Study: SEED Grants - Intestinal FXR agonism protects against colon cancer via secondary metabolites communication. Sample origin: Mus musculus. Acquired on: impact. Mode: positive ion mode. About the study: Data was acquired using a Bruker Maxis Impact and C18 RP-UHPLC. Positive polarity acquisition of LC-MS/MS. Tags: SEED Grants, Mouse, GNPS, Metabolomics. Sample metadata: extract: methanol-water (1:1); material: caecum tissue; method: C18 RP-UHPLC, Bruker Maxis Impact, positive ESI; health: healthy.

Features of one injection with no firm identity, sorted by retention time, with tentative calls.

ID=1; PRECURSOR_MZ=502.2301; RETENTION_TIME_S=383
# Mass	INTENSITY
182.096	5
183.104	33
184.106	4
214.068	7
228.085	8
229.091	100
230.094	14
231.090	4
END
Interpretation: Ranked ion formulas (unconfirmed): C23H36NO11+, score 0.33.

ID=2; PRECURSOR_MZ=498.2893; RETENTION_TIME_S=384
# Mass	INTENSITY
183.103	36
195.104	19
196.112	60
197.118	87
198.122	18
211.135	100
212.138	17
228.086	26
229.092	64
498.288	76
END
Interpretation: Ion formula probably C22H45NO9P+. This scan alone may not settle the call.
Annotated peaks: 498.288 = C22H45NO9P+ precursor; 228.086 = C10H14NO5+; 211.135 = C12H19O3+; 197.118 = C11H17O3+; 195.104 = C11H15O3+; 183.103 = C10H15O3+

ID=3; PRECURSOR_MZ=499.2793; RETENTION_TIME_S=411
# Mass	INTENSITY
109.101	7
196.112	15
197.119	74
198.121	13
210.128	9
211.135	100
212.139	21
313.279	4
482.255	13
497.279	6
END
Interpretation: Mass differences fit NH3 to 482.255. Small ions: 109.101 C8H13+.

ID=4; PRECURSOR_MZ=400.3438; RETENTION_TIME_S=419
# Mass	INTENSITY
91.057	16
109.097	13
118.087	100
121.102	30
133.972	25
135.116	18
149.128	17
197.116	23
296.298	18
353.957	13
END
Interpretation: The ion is C23H46NO4+.

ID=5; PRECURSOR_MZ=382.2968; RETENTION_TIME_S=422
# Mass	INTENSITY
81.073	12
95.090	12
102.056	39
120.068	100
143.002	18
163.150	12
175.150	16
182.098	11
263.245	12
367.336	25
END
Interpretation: The ion is C22H40NO4+. Some main peaks are unassigned, so the spectrum may be mixed.

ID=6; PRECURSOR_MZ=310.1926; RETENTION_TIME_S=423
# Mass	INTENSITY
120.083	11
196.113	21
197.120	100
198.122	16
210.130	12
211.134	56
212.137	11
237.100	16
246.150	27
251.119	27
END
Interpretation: Mass differences fit C3H9N to 251.119.

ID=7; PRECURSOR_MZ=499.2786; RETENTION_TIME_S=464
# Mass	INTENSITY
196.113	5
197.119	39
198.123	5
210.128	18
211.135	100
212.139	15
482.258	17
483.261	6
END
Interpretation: Ranked ion formulas (unconfirmed): C23H39N4O8+, score 0.09.

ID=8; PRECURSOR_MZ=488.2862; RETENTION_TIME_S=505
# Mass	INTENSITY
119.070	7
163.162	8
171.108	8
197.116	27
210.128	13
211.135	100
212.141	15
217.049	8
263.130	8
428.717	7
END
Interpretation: Small ions: 119.070 C5H11O3+.

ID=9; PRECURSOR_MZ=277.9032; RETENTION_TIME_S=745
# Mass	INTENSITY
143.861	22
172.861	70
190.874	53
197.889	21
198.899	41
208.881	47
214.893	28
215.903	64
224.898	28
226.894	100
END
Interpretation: Reads as inorganic or metal-containing ion.
